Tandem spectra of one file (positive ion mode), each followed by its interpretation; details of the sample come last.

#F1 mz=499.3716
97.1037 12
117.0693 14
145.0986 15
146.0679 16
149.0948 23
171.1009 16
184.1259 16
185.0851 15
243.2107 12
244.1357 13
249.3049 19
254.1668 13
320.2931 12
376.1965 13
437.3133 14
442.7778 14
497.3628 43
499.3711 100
Low-mass fragments fit 117.0693 C9H9+. tR 401 s.

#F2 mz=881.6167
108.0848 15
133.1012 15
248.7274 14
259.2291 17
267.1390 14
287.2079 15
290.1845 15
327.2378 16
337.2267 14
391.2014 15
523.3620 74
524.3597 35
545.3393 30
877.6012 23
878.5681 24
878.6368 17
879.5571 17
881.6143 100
Low-mass fragments fit 133.1012 C10H13+. tR 437 s.

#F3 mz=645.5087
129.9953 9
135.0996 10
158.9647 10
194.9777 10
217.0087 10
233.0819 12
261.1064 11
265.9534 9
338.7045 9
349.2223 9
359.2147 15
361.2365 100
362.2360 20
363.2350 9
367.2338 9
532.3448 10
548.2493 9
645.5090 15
Unassigned. tR 563 s.

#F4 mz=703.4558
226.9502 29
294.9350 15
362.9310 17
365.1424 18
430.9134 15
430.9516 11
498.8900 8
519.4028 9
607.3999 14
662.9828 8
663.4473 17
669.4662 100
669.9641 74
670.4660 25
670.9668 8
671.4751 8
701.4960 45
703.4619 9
Precursor loses H2S to 669.4662. tR 516 s.

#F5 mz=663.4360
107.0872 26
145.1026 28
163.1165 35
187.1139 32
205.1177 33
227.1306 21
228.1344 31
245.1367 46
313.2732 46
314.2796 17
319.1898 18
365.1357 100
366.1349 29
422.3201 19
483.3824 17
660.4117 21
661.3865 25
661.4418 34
Unassigned. tR 358 s.

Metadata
Organism listed for the study: Homo sapiens
Instrument: maXis
Preparation in this study: Swabs of laptop surface extracted and analysed by LC-MS/MS on a Bruker maXis instrument.
Study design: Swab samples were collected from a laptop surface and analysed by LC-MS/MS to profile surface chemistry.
Material: laptop surface swab
Setting: laptop surface
Data set: laptop v3
